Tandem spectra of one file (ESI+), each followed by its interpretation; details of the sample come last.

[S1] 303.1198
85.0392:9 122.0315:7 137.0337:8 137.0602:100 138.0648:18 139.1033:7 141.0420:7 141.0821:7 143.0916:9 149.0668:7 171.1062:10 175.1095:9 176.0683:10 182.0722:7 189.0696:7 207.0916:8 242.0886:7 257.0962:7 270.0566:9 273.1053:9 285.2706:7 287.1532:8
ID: Likely formula C17H18O5 ([M+H]+, ion C17H19O5+). This scan alone may not settle the call. Eluted at 137 s.
Fragment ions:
137.0602 C8H9O2+ loss of C9H10O3
189.0696 C15H9+ loss of C2H10O5

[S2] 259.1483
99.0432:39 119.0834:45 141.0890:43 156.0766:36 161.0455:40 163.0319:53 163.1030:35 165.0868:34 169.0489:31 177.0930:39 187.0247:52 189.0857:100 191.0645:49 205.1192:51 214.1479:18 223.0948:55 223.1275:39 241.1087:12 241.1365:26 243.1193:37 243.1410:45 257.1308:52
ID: Precursor loses H2O to 241.1365, 2 H2O to 223.1275. Eluted at 159 s.

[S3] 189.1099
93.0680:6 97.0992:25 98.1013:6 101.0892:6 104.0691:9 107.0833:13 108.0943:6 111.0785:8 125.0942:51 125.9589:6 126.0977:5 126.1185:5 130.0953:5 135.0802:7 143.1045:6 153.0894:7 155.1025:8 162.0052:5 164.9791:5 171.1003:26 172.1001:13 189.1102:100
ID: Tentatively Azelaic acid, O=C(O)CCCCCCCC(=O)O (C9H16O4, [M+H]+). Eluted at 190 s.

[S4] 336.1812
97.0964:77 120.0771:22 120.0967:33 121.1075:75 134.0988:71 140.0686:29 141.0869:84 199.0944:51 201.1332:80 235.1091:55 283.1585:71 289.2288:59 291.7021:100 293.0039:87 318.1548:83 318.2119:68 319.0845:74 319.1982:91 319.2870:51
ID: Ion formula probably C16H27NNaO5+. This ion alone may not settle the call. Much of the strong signal is not assigned to this ion. Eluted at 237 s.

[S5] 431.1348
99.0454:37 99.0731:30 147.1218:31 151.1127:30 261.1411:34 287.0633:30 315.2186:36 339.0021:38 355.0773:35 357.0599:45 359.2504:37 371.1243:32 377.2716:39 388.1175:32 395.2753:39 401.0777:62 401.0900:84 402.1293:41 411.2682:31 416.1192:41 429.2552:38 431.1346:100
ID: Ion formula probably C22H23O9+. Much of the strong signal is not assigned to this ion. Eluted at 278 s.

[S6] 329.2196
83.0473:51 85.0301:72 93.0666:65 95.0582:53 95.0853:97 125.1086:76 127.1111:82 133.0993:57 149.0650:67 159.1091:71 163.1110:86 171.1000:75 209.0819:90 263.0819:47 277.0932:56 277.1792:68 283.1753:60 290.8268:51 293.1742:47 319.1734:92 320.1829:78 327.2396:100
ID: Precursor loses C2H6O to 283.1753. Small ions: 125.1086 C7H13N2+, 95.0853 C7H11+. Eluted at 281 s.

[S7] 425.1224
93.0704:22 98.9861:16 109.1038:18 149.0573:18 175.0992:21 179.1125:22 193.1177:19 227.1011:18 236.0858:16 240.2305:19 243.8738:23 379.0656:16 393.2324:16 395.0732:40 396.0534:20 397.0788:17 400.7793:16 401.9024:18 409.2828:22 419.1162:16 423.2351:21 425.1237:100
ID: Composition C21H22NaO8+; not identified further. This ion alone may not settle the call. Much of the strong signal is not assigned to this ion. Eluted at 289 s.

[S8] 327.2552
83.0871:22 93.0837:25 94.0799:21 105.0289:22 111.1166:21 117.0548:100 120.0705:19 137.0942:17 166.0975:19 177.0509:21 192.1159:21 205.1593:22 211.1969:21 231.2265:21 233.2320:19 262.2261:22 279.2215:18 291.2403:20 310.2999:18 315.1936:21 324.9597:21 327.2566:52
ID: Small ions: 117.0548 C5H9O3+, 111.1166 C8H15+. Eluted at 368 s.

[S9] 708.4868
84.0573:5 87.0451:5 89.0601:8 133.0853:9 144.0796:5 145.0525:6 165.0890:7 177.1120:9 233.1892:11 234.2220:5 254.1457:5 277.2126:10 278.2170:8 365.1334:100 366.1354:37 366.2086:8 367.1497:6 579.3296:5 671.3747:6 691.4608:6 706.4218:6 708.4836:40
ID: Small ions: 89.0601 C4H9O2+, 87.0451 C4H7O2+. Eluted at 375 s.

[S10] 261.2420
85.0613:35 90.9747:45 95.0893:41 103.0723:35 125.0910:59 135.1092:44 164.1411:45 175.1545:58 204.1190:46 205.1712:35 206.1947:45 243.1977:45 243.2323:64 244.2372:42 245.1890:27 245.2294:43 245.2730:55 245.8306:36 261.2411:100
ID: Ion formula probably C15H33O3+. This ion alone may not settle the call. Much of the strong signal is not assigned to this ion. Eluted at 456 s.

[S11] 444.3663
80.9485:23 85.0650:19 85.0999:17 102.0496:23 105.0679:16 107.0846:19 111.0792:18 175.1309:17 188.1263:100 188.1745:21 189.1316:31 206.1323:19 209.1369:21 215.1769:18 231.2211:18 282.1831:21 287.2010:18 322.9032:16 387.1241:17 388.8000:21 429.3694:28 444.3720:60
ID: Ion formula probably C25H50NO5+. This scan alone may not settle the call. Much of the strong signal is not assigned to this ion. Eluted at 467 s.

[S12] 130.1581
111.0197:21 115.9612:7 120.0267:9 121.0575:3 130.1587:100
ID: Ion formula probably C8H20N+. Eluted at 592 s.

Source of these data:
Species: Homo sapiens
Mass spectrometer: maXis
Time: week 9
Method: C18 positive ESI, maXis Q-TOF
Clinical group: healthy
Material: skin swab, Face
Treatment: personal products resumed
Dataset: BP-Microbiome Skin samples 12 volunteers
